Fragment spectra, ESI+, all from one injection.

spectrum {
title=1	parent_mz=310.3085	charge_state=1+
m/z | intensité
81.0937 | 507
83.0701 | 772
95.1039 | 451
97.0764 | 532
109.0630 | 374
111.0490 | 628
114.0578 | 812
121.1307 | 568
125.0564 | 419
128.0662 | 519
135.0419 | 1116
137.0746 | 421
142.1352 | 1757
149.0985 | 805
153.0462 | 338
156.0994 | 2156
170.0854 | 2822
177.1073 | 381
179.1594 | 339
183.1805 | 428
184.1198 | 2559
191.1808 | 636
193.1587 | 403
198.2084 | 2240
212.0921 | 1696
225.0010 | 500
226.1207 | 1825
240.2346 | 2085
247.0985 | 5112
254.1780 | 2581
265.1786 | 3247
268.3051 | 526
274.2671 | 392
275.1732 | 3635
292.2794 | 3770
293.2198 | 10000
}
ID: Best ion formula, uncertain: C20H40NO+. Much of the strong signal is not assigned to this ion. RT 27.6 min.

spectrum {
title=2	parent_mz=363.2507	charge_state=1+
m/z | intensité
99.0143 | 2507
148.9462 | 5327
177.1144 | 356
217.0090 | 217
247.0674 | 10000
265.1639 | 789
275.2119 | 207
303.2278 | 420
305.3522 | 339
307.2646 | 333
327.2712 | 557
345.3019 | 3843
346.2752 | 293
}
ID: Composition C22H35O4+; not identified further. This scan alone may not settle the call. Much of the strong signal is not assigned to this ion. RT 27.5 min.

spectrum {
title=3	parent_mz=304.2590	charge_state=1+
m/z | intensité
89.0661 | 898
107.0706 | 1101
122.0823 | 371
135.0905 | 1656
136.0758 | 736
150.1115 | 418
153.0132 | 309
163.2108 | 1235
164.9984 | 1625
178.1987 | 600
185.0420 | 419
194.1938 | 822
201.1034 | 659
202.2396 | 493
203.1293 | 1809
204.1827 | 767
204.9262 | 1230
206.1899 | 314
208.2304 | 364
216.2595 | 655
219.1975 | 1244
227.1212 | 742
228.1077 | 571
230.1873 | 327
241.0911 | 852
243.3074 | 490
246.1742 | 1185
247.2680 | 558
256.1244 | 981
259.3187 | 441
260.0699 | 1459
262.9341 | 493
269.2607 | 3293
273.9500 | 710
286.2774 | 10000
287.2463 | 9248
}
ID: Composition C18H35NNaO+; not identified further. Another ion of the same compound would help confirm this. Much of the strong signal is not assigned to this ion. RT 27.4 min.

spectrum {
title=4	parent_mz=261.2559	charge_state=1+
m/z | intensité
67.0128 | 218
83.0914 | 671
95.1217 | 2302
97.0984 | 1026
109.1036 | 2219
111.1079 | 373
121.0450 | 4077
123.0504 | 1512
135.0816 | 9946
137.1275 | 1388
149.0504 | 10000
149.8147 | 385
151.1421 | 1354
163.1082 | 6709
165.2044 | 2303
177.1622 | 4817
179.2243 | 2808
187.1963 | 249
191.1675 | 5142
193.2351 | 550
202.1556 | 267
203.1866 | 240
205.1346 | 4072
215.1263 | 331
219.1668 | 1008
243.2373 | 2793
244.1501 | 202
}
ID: Composition C19H33+; not identified further. This scan alone may not settle the call. Much of the strong signal is not assigned to this ion. RT 27.6 min.

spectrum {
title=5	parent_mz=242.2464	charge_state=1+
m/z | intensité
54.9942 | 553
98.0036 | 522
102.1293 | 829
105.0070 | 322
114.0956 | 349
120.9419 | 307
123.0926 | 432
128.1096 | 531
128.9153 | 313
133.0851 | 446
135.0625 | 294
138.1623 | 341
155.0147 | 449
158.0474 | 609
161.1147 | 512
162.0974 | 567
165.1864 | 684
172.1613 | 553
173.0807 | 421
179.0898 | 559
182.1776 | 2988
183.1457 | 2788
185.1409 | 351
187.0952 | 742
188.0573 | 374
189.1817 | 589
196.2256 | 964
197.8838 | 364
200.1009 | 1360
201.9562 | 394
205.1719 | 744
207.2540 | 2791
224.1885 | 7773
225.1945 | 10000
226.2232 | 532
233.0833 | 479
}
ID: Best ion formula, uncertain: C15H32NO+. This scan alone may not settle the call. Much of the strong signal is not assigned to this ion. RT 27.6 min.

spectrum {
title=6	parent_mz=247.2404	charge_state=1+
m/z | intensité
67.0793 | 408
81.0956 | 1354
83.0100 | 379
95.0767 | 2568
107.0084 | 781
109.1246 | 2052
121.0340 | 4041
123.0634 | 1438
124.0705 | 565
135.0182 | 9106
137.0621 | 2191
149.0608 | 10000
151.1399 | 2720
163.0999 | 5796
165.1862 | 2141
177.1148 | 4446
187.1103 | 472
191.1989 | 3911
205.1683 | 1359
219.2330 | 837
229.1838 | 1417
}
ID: Composition C18H31+; not identified further. This scan alone may not settle the call. Much of the strong signal is not assigned to this ion. RT 27.7 min.

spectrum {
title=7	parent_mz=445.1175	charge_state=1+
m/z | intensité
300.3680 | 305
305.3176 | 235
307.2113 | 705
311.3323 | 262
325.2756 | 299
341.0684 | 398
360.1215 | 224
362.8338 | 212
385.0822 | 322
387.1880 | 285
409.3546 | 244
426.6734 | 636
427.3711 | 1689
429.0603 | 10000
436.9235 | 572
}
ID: Reads as siloxane background ion. This scan alone may not settle the call. (p = 0.93). RT 27.7 min.

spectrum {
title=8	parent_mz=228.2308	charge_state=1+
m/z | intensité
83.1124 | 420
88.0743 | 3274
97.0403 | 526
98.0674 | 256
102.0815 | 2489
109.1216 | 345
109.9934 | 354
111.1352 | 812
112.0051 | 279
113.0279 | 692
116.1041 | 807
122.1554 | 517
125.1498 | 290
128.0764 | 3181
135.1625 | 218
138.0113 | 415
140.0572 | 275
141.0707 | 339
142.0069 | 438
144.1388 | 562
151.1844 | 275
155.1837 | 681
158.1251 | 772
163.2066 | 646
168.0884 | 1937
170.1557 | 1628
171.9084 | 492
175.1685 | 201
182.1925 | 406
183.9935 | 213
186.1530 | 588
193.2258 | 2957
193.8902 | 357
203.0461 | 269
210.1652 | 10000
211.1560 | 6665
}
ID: Best ion formula, uncertain: C14H30NO+. Much of the strong signal is not assigned to this ion. RT 27.4 min.

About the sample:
Sample origin: Homo sapiens
Acquired on: LTQ Orbitrap Velos
Material: Calu-3 2B4 cells
Time: 3 hours
Treatment: MERS-CoV delta16 mutant infection
Method: lipidomics, positive mode
Study: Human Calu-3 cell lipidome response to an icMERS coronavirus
